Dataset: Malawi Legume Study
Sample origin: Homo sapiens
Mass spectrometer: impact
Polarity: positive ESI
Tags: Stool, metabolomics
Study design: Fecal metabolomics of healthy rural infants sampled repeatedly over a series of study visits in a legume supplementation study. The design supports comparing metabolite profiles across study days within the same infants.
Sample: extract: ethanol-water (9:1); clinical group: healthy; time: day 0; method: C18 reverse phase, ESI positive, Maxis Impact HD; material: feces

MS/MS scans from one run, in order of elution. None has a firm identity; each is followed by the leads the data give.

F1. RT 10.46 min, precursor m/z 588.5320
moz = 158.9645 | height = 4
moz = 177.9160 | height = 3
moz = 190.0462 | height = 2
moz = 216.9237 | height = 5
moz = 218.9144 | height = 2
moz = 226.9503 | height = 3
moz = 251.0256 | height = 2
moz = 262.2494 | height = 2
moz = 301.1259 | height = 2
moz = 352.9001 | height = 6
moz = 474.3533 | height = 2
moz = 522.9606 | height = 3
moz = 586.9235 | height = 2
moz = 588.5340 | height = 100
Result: Ion formula probably C38H70NO3+. This scan alone may not settle the call.

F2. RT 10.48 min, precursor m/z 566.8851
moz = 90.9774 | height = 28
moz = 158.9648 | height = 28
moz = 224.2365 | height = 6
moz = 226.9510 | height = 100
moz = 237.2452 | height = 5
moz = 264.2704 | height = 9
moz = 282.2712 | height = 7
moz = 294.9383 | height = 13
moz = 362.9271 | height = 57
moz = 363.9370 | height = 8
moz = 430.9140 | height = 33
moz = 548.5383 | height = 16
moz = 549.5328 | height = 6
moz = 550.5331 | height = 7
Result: Reads as inorganic or metal-containing ion.

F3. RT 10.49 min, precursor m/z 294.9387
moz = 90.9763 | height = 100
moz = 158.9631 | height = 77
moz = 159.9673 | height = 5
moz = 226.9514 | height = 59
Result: Likely salt cluster ion: C4O4F6Na3+.

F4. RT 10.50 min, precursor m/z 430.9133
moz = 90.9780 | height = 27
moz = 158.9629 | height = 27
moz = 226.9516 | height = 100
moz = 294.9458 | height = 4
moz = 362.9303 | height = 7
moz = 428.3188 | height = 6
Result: Reads as inorganic or metal-containing ion.

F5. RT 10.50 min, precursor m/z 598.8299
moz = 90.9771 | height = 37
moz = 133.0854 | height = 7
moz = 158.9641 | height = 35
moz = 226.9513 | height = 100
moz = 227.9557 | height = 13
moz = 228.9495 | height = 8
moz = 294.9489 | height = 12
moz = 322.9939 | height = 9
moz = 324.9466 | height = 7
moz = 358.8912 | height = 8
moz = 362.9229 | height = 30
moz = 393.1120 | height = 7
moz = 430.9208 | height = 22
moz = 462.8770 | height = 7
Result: Reads as inorganic or metal-containing ion.
